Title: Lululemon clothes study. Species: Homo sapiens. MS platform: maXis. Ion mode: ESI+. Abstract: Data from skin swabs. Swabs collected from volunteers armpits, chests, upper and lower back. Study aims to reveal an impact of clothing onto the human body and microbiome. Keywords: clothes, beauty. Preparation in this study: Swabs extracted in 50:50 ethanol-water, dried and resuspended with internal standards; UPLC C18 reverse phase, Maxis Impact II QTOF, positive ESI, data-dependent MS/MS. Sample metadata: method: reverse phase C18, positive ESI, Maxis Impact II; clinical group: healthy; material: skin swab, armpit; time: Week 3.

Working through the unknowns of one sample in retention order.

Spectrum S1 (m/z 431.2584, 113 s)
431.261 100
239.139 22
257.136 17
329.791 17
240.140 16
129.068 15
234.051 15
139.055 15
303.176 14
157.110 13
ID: Formula: undetermined. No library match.

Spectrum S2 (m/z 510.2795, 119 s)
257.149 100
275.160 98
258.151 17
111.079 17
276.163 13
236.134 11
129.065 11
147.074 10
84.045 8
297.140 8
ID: Small ions: 84.045 C4H6NO+. Formula: undetermined. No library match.

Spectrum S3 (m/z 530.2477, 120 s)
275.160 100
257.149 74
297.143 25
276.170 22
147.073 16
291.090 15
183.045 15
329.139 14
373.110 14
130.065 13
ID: Formula: undetermined. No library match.

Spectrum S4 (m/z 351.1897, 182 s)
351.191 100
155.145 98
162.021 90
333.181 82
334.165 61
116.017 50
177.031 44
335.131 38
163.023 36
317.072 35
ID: Neutral losses: NH3 to 334.165, H2O to 333.181. Formula: undetermined. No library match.

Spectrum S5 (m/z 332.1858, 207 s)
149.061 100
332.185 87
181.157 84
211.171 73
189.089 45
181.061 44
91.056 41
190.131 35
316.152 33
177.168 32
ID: Ion formula probably C19H26NO4+.

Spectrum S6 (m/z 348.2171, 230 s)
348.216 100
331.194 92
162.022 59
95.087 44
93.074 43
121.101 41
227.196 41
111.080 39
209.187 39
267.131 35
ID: Ion formula probably C20H30NO4+.

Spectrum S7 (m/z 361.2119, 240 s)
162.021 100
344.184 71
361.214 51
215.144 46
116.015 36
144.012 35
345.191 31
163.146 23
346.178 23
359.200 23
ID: Neutral losses: NH3 to 344.184. Ranked ion formulas (unconfirmed): C20H29N2O4+ (59% of fragment height). Assuming C20H29N2O4+: main product ions: 344.184 C20H26NO4+, 215.144 C15H19O+, 163.146 C7H19N2O2+. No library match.

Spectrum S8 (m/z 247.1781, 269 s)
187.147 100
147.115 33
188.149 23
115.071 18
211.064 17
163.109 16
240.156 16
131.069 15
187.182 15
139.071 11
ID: Ranked ion formulas (unconfirmed): C15H23N2O+ (34% of fragment height). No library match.

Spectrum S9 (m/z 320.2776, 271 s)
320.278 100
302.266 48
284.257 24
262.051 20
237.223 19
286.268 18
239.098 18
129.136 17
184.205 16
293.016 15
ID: Neutral losses: H2O to 302.266, 2 H2O to 284.257. Formula: undetermined. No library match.

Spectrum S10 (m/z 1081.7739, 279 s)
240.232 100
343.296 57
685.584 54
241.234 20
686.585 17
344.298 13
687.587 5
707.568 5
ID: Ion formula probably C54H113O20+. Another ion of the same compound would help confirm this. Much of the strong signal is not assigned to this ion.

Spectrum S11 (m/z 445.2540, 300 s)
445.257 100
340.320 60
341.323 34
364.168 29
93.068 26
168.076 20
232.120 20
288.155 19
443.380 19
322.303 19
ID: Ion formula probably C21H42KO7+. Another ion of the same compound would help confirm this. Much of the strong signal is not assigned to this ion.

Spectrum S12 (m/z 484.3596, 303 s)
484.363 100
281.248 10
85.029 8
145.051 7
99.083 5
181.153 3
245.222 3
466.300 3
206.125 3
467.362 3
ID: Small ions: 85.029 C4H5O2+. Formula: undetermined. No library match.

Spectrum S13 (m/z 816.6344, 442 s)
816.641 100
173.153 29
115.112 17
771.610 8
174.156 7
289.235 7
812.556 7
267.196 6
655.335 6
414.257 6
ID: Neutral losses: CH3NO to 771.610. Formula: undetermined. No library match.
